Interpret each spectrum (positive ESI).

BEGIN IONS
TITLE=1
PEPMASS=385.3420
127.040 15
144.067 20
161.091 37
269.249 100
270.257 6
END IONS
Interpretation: Tentative formulas, best first: C22H45N2O3+, score 0.70. The first would be C22H44N2O3 as [M+H]+. If C22H45N2O3+: fragment formulas: 269.249 C17H33O2+, 161.091 C6H13N2O3+, 127.040 C6H7O3+. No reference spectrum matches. Elutes at 7.7 min.

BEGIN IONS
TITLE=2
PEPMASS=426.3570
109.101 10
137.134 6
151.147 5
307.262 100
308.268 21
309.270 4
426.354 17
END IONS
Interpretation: Tentative formulas, best first: C25H48NO4+, score 0.77. The first would be C25H47NO4 as [M+H]+. If C25H48NO4+: main product ions: 307.262 C20H35O2+, 151.147 C11H19+, 137.134 C10H17+, 109.101 C8H13+. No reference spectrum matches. Elutes at 7.8 min.

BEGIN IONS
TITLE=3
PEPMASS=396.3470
95.088 5
109.102 7 C8H13+
123.118 5 C9H15+
137.130 7
143.012 10
147.118 6 C11H15+
199.071 12
296.292 7 C19H38NO+
307.263 100 C20H35O2+
308.266 27
309.271 8
396.346 19 C24H46NO3+ precursor
END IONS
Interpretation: Tentative composition C24H46NO3+. Elutes at 8.0 min.
Ranked candidates for C24H46NO3 [M]+: CCCCCC=CCC=CCCCCCCCC(=O)OCC[N+](C)(C)CCO (in silico): 16% | other: 84%

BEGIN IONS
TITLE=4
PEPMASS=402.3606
283.265 100 C18H35O2+
284.267 31
402.358 11 C23H48NO4+ precursor
END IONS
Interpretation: Tentative composition C23H48NO4+. Elutes at 8.0 min.
Ranked candidates for C23H48NO4 [M]+: 2-hexadecanoyloxyethyl-bis(2-hydroxyethyl)-methylazanium, CCCCCCCCCCCCCCCC(=O)OCC[N+](C)(CCO)CCO: 47% | other: 53%

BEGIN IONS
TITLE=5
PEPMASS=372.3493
283.265 100 C18H35O2+
284.267 17
372.348 10 C22H46NO3+ precursor
END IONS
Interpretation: Tentatively 2-hexadecanoyloxyethyl-(2-hydroxyethyl)-dimethylazanium, CCCCCCCCCCCCCCCC(=O)OCC[N+](C)(C)CCO or a related isomer (C22H46NO3, [M]+). Likely class: Organonitrogen compounds. Elutes at 8.2 min.
Ranked candidates for C22H46NO3 [M]+: 2-hexadecanoyloxyethyl-(2-hydroxyethyl)-dimethylazanium, CCCCCCCCCCCCCCCC(=O)OCC[N+](C)(C)CCO: 63% | other: 37%

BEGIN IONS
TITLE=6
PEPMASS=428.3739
309.279 100 C20H37O2+
310.283 20
428.373 10 C25H50NO4+ precursor
END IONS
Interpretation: Tentatively CCCCCCCCC=CCCCCCCCC(=O)OCC[N+](C)(CCO)CCO or a related isomer (C25H50NO4, [M]+). Elutes at 8.2 min.
Ranked candidates for C25H50NO4 [M]+: CCCCCCCCC=CCCCCCCCC(=O)OCC[N+](C)(CCO)CCO: 59% | other: 41%

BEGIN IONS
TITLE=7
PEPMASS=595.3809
303.136 1 C21H19O2+
509.276 2 C27H41O9+
595.381 100 C33H55O9+ precursor
END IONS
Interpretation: Tentative composition C33H55O9+. This scan alone may not settle the call. Elutes at 8.4 min.

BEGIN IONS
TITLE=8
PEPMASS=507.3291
171.064 3 C8H11O4+
243.127 2
244.090 2
287.153 2
309.279 15 C20H37O2+
310.278 7
381.185 3
421.221 4 C23H33O7+
507.329 100 C29H47O7+ precursor
END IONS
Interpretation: The ion is C29H47O7+. This scan alone may not settle the call. Elutes at 8.5 min.
Ranked candidates for C29H46O7 [M+H]+: CCCCCCCC(=O)OC1CCC2(C)OC2C(O)C2=C(C)C(=O)OC2(OC)CC(C)=CCCC1C: 35% | other: 65%

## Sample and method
Study organism: Homo sapiens
Instrument: maXis
Sample: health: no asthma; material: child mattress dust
Project: Mattress Dust
Keywords: asthma
Accession: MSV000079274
